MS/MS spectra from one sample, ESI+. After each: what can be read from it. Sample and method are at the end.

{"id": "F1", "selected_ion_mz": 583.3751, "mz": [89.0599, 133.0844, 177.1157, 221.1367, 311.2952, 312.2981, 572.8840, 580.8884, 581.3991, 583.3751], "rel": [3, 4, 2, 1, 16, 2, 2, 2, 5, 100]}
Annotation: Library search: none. No confident formula. By mass alone: 89.0599 C4H9O2+. Often a marker: 89.0599 (polyethylene glycol unit); isomers are possible. Retention 7.7 min.

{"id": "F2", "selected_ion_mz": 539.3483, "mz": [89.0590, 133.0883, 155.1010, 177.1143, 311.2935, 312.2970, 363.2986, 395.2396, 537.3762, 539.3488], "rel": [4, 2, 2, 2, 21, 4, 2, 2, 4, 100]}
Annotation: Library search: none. No confident formula. By mass alone: 89.0590 C4H9O2+. Often a marker: 89.0590 (polyethylene glycol unit); isomers are possible. Retention 7.7 min.

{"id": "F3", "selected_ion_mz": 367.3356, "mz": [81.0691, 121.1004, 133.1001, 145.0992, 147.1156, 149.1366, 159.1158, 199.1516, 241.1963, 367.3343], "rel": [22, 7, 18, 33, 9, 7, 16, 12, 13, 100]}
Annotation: Tentative composition C27H43+. Retention 7.8 min.

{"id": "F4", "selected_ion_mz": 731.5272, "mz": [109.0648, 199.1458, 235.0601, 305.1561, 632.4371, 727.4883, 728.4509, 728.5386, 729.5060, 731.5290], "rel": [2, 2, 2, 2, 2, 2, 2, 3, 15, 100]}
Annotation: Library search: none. No confident formula. By mass alone: 109.0648 C7H9O+. Retention 7.8 min.

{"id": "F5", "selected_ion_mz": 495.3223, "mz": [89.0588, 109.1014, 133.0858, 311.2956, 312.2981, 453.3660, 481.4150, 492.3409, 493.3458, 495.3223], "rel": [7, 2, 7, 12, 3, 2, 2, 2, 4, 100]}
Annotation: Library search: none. No confident formula. By mass alone: 133.0858 C6H13O3+, 109.1014 C8H13+, 89.0588 C4H9O2+. Often a marker: 133.0858 (polyethylene glycol unit), 89.0588 (polyethylene glycol unit); isomers are possible. Retention 7.8 min.

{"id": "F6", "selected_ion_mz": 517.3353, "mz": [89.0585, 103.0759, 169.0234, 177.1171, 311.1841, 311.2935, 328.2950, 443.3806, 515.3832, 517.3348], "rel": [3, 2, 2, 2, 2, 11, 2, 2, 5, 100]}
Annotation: Tentative composition C27H49O9+. A better scan would help confirm this. Retention 7.8 min.

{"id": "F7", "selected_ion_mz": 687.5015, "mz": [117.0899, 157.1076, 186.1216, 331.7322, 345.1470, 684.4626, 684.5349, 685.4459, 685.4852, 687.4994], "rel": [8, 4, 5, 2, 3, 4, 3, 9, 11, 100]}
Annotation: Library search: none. No confident formula. By mass alone: 157.1076 C6H13N4O+. Retention 7.8 min.

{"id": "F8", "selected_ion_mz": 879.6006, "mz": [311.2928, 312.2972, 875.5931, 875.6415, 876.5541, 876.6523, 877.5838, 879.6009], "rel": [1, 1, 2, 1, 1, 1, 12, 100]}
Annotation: Tentative composition C44H88NaO15+. Another ion of the same compound would help confirm this. Retention 7.8 min.

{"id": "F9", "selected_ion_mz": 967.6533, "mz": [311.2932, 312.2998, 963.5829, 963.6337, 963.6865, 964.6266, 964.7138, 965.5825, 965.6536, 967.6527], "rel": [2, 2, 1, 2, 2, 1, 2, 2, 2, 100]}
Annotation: Tentative composition C48H96NaO17+. Another ion of the same compound would help confirm this. Retention 7.8 min.

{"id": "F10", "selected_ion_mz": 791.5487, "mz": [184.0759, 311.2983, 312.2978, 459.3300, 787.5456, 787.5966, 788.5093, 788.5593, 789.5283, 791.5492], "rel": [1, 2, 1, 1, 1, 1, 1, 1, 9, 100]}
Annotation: The ion is C40H80NaO13+. Another ion of the same compound would help confirm this. Retention 7.8 min.

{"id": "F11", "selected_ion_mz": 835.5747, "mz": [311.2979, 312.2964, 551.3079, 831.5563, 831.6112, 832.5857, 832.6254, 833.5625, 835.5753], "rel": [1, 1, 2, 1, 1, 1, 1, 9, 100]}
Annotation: Tentative composition C42H84NaO14+. Another ion of the same compound would help confirm this. Retention 7.9 min.

{"id": "F12", "selected_ion_mz": 769.5674, "mz": [89.0587, 171.1383, 177.1157, 227.2010, 228.2026, 311.2955, 312.3000, 766.5045, 767.5143, 769.5637], "rel": [5, 8, 4, 13, 5, 100, 26, 4, 9, 19], "assignment": ["C4H9O2+", "C10H19O2+", "", "C14H27O2+", "", "C20H39O2+", "", "", "", "C40H81O13+ precursor"]}
Annotation: C40H81O13+; most likely C40H80O13 as [M+H]+. No structure assigned. A better scan would help confirm this. Retention 7.9 min.
Candidates for C40H80O13 [M+H]+, with the chance of each: 38% CCCCCCCCCCCCCCCCCC(=O)OCCOCCOCCOCCOCCOCCOCCOCCOCCOCCOCCO; 62% something else

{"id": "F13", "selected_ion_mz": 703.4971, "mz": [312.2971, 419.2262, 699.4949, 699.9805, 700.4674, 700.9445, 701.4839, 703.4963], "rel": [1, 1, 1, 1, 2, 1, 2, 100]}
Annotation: Tentative composition C36H72NaO11+. A better scan would help confirm this. Retention 7.9 min.

{"id": "F14", "selected_ion_mz": 725.5414, "mz": [133.0879, 177.1121, 311.2946, 312.2955, 313.2956, 722.4555, 722.5071, 723.4720, 723.5200, 725.5338], "rel": [6, 6, 100, 22, 6, 4, 3, 5, 4, 14], "assignment": ["", "C8H17O4+", "C20H39O2+", "", "", "", "", "", "", "C38H77O12+ precursor"]}
Annotation: Tentative composition C38H77O12+. Another ion of the same compound would help confirm this. Retention 7.9 min.

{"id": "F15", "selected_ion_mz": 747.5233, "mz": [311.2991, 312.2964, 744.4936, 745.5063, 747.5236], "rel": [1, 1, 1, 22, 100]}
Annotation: Tentative composition C38H76NaO12+. Retention 7.9 min.

{"id": "F16", "selected_ion_mz": 698.5410, "mz": [89.0601, 133.0829, 311.2947, 312.2982, 313.2998, 419.2096, 681.5114, 695.4886, 696.4671, 698.5443], "rel": [4, 5, 100, 22, 4, 5, 10, 4, 3, 45], "assignment": ["", "", "C20H39O2+", "", "", "", "C36H73O11+", "", "", "C36H76NO11+ precursor"]}
Annotation: Tentative composition C36H76NO11+. Another ion of the same compound would help confirm this. Retention 7.9 min.

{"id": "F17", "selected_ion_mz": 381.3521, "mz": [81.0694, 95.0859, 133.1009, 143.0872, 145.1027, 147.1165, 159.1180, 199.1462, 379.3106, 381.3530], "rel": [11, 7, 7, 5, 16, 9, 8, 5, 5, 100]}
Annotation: Tentative composition C28H45+. Retention 8.0 min.

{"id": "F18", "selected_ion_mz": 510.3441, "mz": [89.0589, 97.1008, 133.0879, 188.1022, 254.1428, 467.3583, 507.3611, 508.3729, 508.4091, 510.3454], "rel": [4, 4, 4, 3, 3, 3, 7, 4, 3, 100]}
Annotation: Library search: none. No confident formula. By mass alone: 97.1008 C7H13+, 89.0589 C4H9O2+. Often a marker: 89.0589 (polyethylene glycol unit); isomers are possible. Retention 8.1 min.

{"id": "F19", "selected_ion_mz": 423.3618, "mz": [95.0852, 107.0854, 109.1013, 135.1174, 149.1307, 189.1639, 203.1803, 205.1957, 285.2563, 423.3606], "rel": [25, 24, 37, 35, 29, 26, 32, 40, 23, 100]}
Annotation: Tentative composition C30H47O+. Retention 8.1 min.

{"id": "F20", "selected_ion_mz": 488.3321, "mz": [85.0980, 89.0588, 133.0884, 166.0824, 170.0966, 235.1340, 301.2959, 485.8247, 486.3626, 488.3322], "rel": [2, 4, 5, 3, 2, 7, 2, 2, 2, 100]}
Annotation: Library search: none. No confident formula. By mass alone: 170.0966 C12H12N+. Retention 8.1 min.

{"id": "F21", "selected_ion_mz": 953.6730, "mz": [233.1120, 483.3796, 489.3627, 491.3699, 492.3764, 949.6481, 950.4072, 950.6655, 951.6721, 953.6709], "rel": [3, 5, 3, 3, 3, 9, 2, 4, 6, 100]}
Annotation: Tentative composition C48H98NaO16+. Another ion of the same compound would help confirm this. Retention 8.1 min.

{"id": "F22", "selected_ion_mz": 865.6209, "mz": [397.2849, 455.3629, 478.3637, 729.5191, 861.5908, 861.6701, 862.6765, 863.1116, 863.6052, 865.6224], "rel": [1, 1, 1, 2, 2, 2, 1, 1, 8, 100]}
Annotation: Tentative composition C44H90NaO14+. Another ion of the same compound would help confirm this. Retention 8.1 min.

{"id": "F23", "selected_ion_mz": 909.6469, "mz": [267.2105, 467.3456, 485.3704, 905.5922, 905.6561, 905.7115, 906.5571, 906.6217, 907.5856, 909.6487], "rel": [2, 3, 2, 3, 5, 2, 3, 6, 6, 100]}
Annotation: Tentative composition C46H94NaO15+. Another ion of the same compound would help confirm this. Retention 8.1 min.

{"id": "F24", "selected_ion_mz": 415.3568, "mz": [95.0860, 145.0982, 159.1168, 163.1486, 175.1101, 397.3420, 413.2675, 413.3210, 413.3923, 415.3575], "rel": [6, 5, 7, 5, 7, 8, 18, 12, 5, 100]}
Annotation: Tentative composition C28H47O2+. Retention 8.2 min.

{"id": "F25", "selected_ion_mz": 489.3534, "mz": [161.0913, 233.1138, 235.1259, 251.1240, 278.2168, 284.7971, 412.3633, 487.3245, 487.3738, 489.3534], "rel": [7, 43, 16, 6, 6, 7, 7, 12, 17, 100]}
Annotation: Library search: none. No confident formula. By mass alone: 161.0913 C6H13N2O3+. Retention 8.2 min.

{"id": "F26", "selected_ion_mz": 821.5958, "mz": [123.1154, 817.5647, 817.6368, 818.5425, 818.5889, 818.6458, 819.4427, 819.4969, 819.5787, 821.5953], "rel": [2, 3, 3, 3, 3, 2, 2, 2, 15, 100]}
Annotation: Tentative composition C42H86NaO13+. Another ion of the same compound would help confirm this. Retention 8.2 min.

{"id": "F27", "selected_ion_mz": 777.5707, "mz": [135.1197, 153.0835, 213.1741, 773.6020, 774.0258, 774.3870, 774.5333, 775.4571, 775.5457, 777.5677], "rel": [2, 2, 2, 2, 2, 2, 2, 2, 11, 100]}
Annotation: Tentative composition C40H82NaO12+. Another ion of the same compound would help confirm this. Retention 8.2 min.

{"id": "F28", "selected_ion_mz": 338.3419, "mz": [81.0695, 83.0860, 97.1027, 100.0769, 109.0986, 114.0912, 125.0951, 139.1124, 321.3149, 338.3429], "rel": [5, 14, 10, 7, 8, 7, 6, 6, 14, 100], "assignment": ["C6H9+", "C6H11+", "", "", "", "C6H12NO+", "C8H13O+", "C9H15O+", "C22H41O+", "C22H44NO+ precursor"]}
Annotation: C22H44NO+; most likely C22H43NO as [M+H]+. No structure assigned. Class: Fatty Acyls. Retention 8.2 min.

{"id": "F29", "selected_ion_mz": 395.3673, "mz": [81.0692, 131.0847, 133.1004, 145.1021, 147.1165, 159.1164, 161.1322, 173.1331, 255.2118, 395.3680], "rel": [7, 4, 9, 14, 8, 12, 4, 5, 4, 100], "assignment": ["C6H9+", "C10H11+", "C10H13+", "", "C11H15+", "C12H15+", "C12H17+", "C13H17+", "", "C29H47+ precursor"]}
Annotation: Tentative composition C29H47+. Class: Steroids and steroid derivatives. Retention 8.2 min.
Candidates, with the chance of each: 19% Ikshusterol, CCC(CCC(C)C1CCC2C3C(O)C=C4CC(O)CCC4(C)C3CCC12C)C(C)C as [M+H-2H2O]+; 4% Stigmast-4-ene-3,6-diol, CCC(CCC(C)C1CCC2C3CC(O)C4=CC(O)CCC4(C)C3CCC12C)C(C)C as [M+H-2H2O]+; 4% CCC(CCC(C)C1CCC2C3C=CC4=CC=CCC4(C)C3CCC12C)C(C)C as [M+H]+; 73% something else

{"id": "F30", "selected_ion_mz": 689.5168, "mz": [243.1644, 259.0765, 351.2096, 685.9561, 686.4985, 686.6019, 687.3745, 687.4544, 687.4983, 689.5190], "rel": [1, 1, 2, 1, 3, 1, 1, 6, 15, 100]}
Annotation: Tentative composition C36H74NaO10+. Another ion of the same compound would help confirm this. Retention 8.2 min.

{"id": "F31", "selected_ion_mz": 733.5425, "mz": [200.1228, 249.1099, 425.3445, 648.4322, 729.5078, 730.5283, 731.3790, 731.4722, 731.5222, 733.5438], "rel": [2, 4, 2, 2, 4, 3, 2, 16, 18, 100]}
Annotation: Tentative composition C38H78NaO11+. Another ion of the same compound would help confirm this. Retention 8.2 min.

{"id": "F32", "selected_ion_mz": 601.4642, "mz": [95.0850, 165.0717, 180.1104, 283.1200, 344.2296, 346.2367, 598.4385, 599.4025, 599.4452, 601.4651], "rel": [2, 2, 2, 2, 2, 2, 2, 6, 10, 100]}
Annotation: Tentative composition C32H66NaO8+. Another ion of the same compound would help confirm this. Retention 8.3 min.

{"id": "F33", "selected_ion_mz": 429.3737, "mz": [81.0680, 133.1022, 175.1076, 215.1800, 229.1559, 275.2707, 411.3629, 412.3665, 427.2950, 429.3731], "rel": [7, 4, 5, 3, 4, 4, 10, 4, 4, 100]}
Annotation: Tentative composition C29H49O2+. Retention 8.3 min.

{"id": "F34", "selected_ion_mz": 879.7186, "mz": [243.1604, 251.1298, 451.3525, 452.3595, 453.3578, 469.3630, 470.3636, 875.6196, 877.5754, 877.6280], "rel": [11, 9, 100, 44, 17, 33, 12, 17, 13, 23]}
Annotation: Tentative composition C58H96NaO4+. A better scan would help confirm this. Retention 8.4 min.
